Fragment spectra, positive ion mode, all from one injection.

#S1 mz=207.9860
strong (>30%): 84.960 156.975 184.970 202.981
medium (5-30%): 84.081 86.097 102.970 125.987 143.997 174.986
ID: Reads as calcium adduct ion (CaC6H6N3OS+). Retention time: 27 s.

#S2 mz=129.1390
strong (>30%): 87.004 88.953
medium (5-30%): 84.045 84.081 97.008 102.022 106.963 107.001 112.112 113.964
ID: Tentative composition C7H17N2+. This ion alone may not settle the call. Much of the strong signal is not assigned to this ion. Retention time: 37 s.

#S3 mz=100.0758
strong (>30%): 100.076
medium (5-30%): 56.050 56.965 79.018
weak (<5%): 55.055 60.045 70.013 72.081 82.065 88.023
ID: Ion formula C5H10NO+; adduct and structure open. A better scan would help confirm this. Retention time: 31 s.

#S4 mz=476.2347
strong (>30%): 85.029 [C4H5O2+] 97.029 [C5H5O2+] 113.060 [C6H9O2+] 143.071 [C7H11O3+] 185.081 [C9H13O4+]
medium (5-30%): 87.044 [C4H7O2+] 101.060 [C5H9O2+] 103.039 [C4H7O3+] 155.071 [C8H11O3+] 203.092 [C9H15O5+]
ID: Likely formula C18H34O13 ([M+NH4]+, ion C18H38NO13+). Retention time: 28 s.

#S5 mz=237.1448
strong (>30%): 72.081 [C4H10N+] 84.081 [C5H10N+] 86.097 [C5H12N+] 129.103 [C6H13N2O+] 154.942 172.953 195.969
medium (5-30%): 81.034 [C5H5O+] 84.960 190.963
ID: Tentative composition C9H21N2O5+. This ion alone may not settle the call. Retention time: 29 s.

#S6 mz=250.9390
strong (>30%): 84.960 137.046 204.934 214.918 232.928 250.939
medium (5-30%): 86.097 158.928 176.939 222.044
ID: Losses from the precursor: H2O to 232.928, 2 H2O to 214.918, CH2O2 to 204.934, C2H2O3 to 176.939. Formula: undetermined. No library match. Retention time: 33 s.

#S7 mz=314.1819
strong (>30%): 70.065 72.081 84.081 86.097 101.060 [C5H9O2+] 116.071 143.071 [C7H11O3+] 232.928 250.939
medium (5-30%): 215.139
ID: Tentative composition C12H28NO8+. A better scan would help confirm this. Retention time: 30 s.

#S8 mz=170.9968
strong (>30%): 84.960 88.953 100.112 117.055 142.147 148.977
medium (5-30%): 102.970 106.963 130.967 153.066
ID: Formula: undetermined. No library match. Retention time: 30 s.

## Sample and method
Species: Homo sapiens
Acquired on: Q Exactive
Preparation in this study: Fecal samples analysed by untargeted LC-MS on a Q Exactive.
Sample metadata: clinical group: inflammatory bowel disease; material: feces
Project: IBD Stool Samples Metabolomics
